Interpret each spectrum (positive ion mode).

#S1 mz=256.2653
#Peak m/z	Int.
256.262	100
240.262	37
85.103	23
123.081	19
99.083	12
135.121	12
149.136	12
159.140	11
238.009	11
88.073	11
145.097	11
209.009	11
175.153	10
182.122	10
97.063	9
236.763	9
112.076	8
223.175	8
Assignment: Tentative composition C16H34NO+. The call may need more than this one scan. RT = 3.5 min

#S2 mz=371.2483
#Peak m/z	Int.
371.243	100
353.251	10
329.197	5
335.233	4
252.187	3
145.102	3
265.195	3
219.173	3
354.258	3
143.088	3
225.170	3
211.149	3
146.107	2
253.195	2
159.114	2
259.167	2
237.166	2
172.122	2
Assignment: Low-mass fragments fit 145.102 C11H13+. RT = 3.6 min

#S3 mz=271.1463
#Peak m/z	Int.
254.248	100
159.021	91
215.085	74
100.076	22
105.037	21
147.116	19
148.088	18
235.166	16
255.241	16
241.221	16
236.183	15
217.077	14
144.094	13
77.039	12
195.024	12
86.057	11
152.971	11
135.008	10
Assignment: Tentative composition C14H24O3P+. RT = 3.6 min

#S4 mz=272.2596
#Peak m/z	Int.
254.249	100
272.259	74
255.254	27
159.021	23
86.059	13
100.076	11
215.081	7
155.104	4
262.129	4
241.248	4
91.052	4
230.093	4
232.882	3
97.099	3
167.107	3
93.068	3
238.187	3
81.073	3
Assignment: Ion C16H34NO2+, likely [M+H]+ of C16H33NO2; structure open. RT = 3.6 min.
Peaks: 272.259: precursor; 254.249: C16H32NO+ (loss of H2O); 100.076: C5H10NO+; 86.059: C4H8NO+

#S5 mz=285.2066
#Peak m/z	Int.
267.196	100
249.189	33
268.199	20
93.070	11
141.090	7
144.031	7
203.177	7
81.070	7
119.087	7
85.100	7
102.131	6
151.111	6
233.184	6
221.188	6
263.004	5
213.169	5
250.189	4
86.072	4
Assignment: Ion C16H29O4+, likely [M+H]+ of C16H28O4; structure open. RT = 3.7 min.
Peaks: 267.196: C16H27O3+ (loss of H2O); 151.111: C10H15O+; 141.090: C8H13O2+; 93.070: C7H9+; 85.100: C6H13+; 81.070: C6H9+

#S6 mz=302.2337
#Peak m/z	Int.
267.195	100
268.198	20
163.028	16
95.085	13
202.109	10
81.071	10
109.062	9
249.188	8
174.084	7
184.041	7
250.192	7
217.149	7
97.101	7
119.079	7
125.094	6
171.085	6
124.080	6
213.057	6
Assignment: Tentative composition C16H32NO4+. RT = 3.8 min.
Peaks: 267.195: C16H27O3+ (loss of H2O + NH3); 97.101: C7H13+; 95.085: C7H11+; 81.071: C6H9+

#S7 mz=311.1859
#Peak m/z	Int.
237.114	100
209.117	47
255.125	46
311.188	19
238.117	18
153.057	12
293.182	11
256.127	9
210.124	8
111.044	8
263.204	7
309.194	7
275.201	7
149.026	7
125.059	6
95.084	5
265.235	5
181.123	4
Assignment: Tentative composition C17H27O5+. RT = 3.8 min.
Peaks: 311.188: precursor; 237.114: C13H17O4+ (loss of C4H10O); 209.117: C12H17O3+; 181.123: C11H17O2+; 125.059: C7H9O2+; 111.044: C6H7O2+

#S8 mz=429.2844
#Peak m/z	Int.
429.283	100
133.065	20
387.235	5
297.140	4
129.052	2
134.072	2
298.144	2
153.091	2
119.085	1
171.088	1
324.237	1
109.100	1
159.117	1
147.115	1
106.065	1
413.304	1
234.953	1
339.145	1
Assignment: Low-mass fragments fit 159.117 C12H15+, 119.085 C9H11+, 106.065 C7H8N+. RT = 3.9 min

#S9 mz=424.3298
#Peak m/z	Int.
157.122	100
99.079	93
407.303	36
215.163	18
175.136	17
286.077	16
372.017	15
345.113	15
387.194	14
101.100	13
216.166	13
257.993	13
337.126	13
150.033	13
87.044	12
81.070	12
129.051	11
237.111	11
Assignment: Neutral losses: NH3 to 407.303. Low-mass fragments fit 87.044 C4H7O2+, 81.070 C6H9+. RT = 3.9 min

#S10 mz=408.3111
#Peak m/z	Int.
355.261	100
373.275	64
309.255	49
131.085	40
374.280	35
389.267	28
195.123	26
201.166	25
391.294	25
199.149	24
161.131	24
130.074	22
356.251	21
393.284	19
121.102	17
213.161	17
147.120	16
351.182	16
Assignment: Tentative composition C24H42NO4+. This ion alone may not settle the call. Much of the strong signal is not assigned to this ion. RT = 4.0 min

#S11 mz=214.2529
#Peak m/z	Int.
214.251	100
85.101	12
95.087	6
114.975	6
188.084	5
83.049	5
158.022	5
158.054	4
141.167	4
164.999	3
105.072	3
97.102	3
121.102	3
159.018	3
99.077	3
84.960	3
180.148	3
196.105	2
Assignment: The ion is C14H32N+. RT = 4.2 min

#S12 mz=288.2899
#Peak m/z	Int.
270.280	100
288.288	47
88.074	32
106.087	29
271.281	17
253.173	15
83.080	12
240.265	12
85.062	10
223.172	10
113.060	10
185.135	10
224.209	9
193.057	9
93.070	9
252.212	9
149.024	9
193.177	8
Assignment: The ion is C17H38NO2+. RT = 4.2 min.
Ranked candidates for C17H34O2 [M+NH4]+: 25% Methyl hexadecanoate, CCCCCCCCCCCCCCCC(=O)OC; 9% FA 17:0, CCCCCCCCCCCCCCCCC(=O)O; 66% other
Peaks: 288.288: precursor; 270.280: C17H36NO+ (loss of H2O); 106.087: C4H12NO2+; 93.070: C7H9+

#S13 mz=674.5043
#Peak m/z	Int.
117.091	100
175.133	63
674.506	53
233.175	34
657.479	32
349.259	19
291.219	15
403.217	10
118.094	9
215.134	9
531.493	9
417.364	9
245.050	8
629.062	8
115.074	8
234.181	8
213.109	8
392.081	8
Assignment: Likely PPG (11), CC(O)COC(C)COC(C)COC(C)COC(C)COC(C)COC(C)COC(C)COC(C)COC(C)COC(C)CO (C33H68O12, [M+NH4]+). Likely class: Organooxygen compounds. RT = 4.2 min.
Ranked candidates for C33H68O12 [M+NH4]+: 79% PPG (11), CC(O)COC(C)COC(C)COC(C)COC(C)COC(C)COC(C)COC(C)COC(C)COC(C)COC(C)CO; 21% other
Peaks: 674.506: precursor; 657.479: C33H69O12+ (loss of NH3); 403.217: C16H35O11+; 349.259: C18H37O6+; 291.219: C18H29NO2+•; 245.050: C6H13O10+; 233.175: C12H25O4+; 175.133: C9H19O3+; 117.091: C6H13O2+

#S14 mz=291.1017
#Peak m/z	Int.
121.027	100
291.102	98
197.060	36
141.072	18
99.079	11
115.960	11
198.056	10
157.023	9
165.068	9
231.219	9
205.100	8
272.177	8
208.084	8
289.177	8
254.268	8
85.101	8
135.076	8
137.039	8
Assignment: Ion C19H15O3+, likely [M+H]+ of C19H14O3; structure open. RT = 4.2 min.
Peaks: 291.102: precursor; 205.100: C16H13+ (loss of C3H2O3); 197.060: C13H9O2+ (loss of C6H6O); 121.027: C7H5O2+

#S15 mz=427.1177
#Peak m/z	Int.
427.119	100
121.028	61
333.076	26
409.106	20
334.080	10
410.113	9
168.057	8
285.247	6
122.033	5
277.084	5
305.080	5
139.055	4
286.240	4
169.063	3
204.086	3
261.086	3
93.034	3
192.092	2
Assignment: Tentative composition C26H19O6+. RT = 4.3 min.
Peaks: 427.119: precursor; 410.113: C26H18O5+•; 409.106: C26H17O5+ (loss of H2O); 333.076: C20H13O5+ (loss of C6H6O); 305.080: C19H13O4+; 277.084: C18H13O3+; 168.057: C12H8O+•; 139.055: C11H7+; 121.028: C7H5O2+; 93.034: C6H5O+

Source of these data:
Instrument: maXis
Study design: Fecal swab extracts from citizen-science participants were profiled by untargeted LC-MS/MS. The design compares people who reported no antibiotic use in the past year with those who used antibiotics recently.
This injection: run type: blank; method: RP C18 LC-MS/MS positive, maXis qTOF
Study: AMG 500 antibiotics 09222016
